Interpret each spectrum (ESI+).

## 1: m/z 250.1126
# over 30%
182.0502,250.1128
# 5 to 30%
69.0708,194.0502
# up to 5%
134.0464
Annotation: Tentatively N-(3-methylbut-2-enyl)-2-methylsulfanyl-7H-purin-6-amine, CSc1nc(NCC=C(C)C)c2[nH]cnc2n1 (C11H15N5S, [M+H]+). Confidence 0.62. Retention 12.8 min.
Possible structures for C11H15N5S [M+H]+ (probability): N-(3-methylbut-2-enyl)-2-methylsulfanyl-7H-purin-6-amine, CSc1nc(NCC=C(C)C)c2[nH]cnc2n1: 0.62; something else: 0.38
Fragment ions: 69.0708 C5H9+; 134.0464 C5H4N5+; 182.0502 C6H8N5S+ (C5H8 lost); 194.0502 C7H8N5S+ (C4H8 lost); 250.1128 C11H16N5S+ precursor

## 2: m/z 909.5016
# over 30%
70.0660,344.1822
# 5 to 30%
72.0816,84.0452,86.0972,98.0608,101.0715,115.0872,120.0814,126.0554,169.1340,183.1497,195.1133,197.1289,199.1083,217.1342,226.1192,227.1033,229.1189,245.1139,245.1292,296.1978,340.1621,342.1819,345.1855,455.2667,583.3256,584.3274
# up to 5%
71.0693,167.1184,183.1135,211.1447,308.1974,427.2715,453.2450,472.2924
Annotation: Small ions: 169.1340 C9H17N2O+, 126.0554 C6H8NO2+, 120.0814 C8H10N+, 115.0872 C5H11N2O+, 101.0715 C4H9N2O+, 98.0608 C5H8NO+, 86.0972 C5H12N+, 84.0452 C4H6NO+. Commonly read as 120.0814 (phenylalanine immonium), 86.0972 (leucine or isoleucine immonium), though other structures fit. Retention 13.2 min.

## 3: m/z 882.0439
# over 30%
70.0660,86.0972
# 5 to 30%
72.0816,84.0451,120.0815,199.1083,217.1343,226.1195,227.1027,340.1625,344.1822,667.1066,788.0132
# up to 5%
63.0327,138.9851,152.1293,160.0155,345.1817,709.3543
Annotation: Small ions: 120.0815 C8H10N+, 86.0972 C5H12N+, 84.0451 C4H6NO+. Commonly read as 120.0815 (phenylalanine immonium), 86.0972 (leucine or isoleucine immonium), though other structures fit. Retention 12.9 min.

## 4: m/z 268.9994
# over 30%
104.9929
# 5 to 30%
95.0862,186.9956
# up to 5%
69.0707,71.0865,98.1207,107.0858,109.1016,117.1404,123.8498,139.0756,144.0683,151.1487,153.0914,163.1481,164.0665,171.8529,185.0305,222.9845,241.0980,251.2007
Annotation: Likely salt cluster ion: C6H9O6Na4+. Confidence 0.97. Retention 13.1 min.

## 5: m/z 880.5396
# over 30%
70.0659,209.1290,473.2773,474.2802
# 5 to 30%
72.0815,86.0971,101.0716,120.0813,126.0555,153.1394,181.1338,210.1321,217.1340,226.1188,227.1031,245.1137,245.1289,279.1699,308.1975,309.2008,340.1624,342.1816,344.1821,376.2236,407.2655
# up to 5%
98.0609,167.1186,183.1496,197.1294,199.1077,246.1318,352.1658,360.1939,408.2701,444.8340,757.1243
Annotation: Small ions: 153.1394 C9H17N2+, 126.0555 C6H8NO2+, 120.0813 C8H10N+, 101.0716 C4H9N2O+, 86.0971 C5H12N+, 72.0815 C4H10N+. Commonly read as 120.0813 (phenylalanine immonium), though other structures fit. Retention 13.2 min.

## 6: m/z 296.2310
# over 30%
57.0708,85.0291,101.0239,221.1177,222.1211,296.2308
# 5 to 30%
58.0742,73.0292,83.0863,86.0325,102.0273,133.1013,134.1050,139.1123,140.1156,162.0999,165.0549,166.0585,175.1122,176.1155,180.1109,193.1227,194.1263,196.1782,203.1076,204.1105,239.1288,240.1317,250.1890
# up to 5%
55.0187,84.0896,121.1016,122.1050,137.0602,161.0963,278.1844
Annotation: Small ions: 85.0291 C4H5O2+, 83.0863 C6H11+. Retention 13.2 min.

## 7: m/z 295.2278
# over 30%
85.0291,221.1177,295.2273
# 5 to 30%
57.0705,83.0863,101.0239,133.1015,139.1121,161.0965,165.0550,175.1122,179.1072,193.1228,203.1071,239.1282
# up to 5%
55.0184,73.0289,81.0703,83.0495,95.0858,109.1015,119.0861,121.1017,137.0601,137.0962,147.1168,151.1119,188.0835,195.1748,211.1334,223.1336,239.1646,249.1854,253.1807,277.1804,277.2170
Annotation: Ion formula probably C18H31O3+. A better scan would help confirm this. Confidence 0.87. Retention 13.2 min.
Fragment ions: 57.0705 C4H9+; 73.0289 C3H5O2+; 83.0863 C6H11+; 85.0291 C4H5O2+; 101.0239 C4H5O3+; 121.1017 C9H13+; 133.1015 C10H13+; 137.0601 C8H9O2+; 139.1121 C9H15O+; 161.0965 C11H13O+; 179.1072 C11H15O2+; 193.1228 C12H17O2+; 195.1748 C13H23O+; 239.1646 C14H23O3+ (C4H8 lost); 295.2273 C18H31O3+ precursor

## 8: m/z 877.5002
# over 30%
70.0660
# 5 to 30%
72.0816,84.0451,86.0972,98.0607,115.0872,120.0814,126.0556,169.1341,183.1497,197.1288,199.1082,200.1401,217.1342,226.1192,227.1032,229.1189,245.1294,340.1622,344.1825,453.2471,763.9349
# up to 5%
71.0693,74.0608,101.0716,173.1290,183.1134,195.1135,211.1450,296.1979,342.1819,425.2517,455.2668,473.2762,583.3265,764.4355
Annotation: Small ions: 169.1341 C9H17N2O+, 126.0556 C6H8NO2+, 120.0814 C8H10N+, 115.0872 C5H11N2O+, 98.0607 C5H8NO+, 86.0972 C5H12N+, 84.0451 C4H6NO+. Commonly read as 86.0972 (leucine or isoleucine immonium), though other structures fit. Retention 12.8 min.

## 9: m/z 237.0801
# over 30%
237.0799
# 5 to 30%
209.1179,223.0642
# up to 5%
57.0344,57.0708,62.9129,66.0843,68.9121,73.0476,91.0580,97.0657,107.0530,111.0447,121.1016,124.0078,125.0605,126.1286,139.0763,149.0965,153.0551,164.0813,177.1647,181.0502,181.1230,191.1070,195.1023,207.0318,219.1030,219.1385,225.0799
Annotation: Small ions: 121.1016 C9H13+. Retention 13.0 min.

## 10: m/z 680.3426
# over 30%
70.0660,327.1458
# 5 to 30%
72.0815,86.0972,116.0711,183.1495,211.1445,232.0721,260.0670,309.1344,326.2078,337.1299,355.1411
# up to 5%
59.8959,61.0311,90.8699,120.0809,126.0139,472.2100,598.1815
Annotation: Ion formula probably C34H46N7O8+. Confidence 0.58. Retention 13.2 min.
Fragment ions: 70.0660 C4H8N+; 72.0815 C4H10N+; 86.0972 C5H12N+; 116.0711 C5H10NO2+; 183.1495 C10H19N2O+; 211.1445 C11H19N2O2+; 232.0721 C11H10N3O3+; 260.0670 C12H10N3O4+; 309.1344 C16H21O6+; 326.2078 C16H28N3O4+

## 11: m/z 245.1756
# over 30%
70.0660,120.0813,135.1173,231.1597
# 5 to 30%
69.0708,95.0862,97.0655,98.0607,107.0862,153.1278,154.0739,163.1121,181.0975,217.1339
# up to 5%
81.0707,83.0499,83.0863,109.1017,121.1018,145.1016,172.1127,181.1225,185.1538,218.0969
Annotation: Small ions: 153.1278 C10H17O+, 120.0813 C8H10N+, 97.0655 C6H9O+, 95.0862 C7H11+. Commonly read as 120.0813 (phenylalanine immonium), though other structures fit. Retention 13.2 min.

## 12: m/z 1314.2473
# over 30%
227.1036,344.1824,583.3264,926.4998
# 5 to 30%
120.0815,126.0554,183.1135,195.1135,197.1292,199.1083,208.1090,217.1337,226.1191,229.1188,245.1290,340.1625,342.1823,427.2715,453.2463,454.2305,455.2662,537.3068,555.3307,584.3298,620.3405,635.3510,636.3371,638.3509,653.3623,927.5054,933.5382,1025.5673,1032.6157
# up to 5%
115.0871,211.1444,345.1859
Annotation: Small ions: 126.0554 C6H8NO2+, 120.0815 C8H10N+. Commonly read as 120.0815 (phenylalanine immonium), though other structures fit. Retention 12.8 min.

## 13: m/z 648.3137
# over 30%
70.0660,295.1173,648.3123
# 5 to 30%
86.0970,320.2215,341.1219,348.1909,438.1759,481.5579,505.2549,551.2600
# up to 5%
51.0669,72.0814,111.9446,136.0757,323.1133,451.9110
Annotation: C31H43N7NaO7+; most likely C31H43N7O7 as [M+Na]+. No structure assigned. Another ion of the same compound would help confirm this. Confidence 0.72. Retention 13.1 min.
Fragment ions: 70.0660 C4H8N+; 72.0814 C4H10N+; 86.0970 C5H12N+; 136.0757 C8H10NO+; 341.1219 C12H17N6O6+; 348.1909 C16H27N3NaO4+; 505.2549 C25H34N6NaO4+; 551.2600 C26H36N6NaO6+ (C5H7NO lost); 648.3123 C31H43N7NaO7+ precursor

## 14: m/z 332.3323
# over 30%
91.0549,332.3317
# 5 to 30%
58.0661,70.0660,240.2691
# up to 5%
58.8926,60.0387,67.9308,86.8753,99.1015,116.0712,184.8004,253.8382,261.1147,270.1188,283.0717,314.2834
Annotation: Likely Benzyl-dimethyl-tetradecylammonium, CCCCCCCCCCCCCC[N+](C)(C)Cc1ccccc1 or a close isomer (C23H42N, [M]+). Likely class: Benzene and substituted derivatives. A better scan would help confirm this. Confidence 0.73. Retention 13.2 min.
Possible structures for C23H42N [M]+ (probability): Benzyl-dimethyl-tetradecylammonium, CCCCCCCCCCCCCC[N+](C)(C)Cc1ccccc1: 0.40; something else: 0.60
Fragment ions: 58.0661 C3H8N+; 70.0660 C4H8N+; 91.0549 C7H7+; 240.2691 C16H34N+ (C7H8 lost); 332.3317 C23H42N+ precursor

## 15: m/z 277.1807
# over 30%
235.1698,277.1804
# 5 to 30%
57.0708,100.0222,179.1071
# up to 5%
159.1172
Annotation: [M+H]+ of C17H24O3; a weak lead is (2,6-ditert-butyl-4-formylphenyl) acetate, CC(=O)Oc1c(C(C)(C)C)cc(C=O)cc1C(C)(C)C or something close to it. Confidence 0.51. Retention 13.2 min.
Possible structures for C17H24O3 [M+H]+ (probability): (2,6-ditert-butyl-4-formylphenyl) acetate, CC(=O)Oc1c(C(C)(C)C)cc(C=O)cc1C(C)(C)C: 0.21; (2,4-ditert-butyl-6-formylphenyl) acetate, CC(=O)Oc1c(C=O)cc(C(C)(C)C)cc1C(C)(C)C: 0.05; (3,6-ditert-butyl-2-formylphenyl) acetate, CC(=O)Oc1c(C(C)(C)C)ccc(C(C)(C)C)c1C=O: 0.03; CC(=O)OC=C1C=C(C(C)(C)C)C(=O)C(C(C)(C)C)=C1: 0.03; something else: 0.68
Fragment ions: 57.0708 C4H9+; 179.1071 C11H15O2+ (C6H10O lost); 235.1698 C15H23O2+ (C2H2O lost); 277.1804 C17H25O3+ precursor

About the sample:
Sample origin: Yokenella regensburgei
Mass spectrometer: Q Exactive
Preparation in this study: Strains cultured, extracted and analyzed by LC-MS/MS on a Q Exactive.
Strain: BAC068
Data set: Tiny Earth JGI strains Batch 1
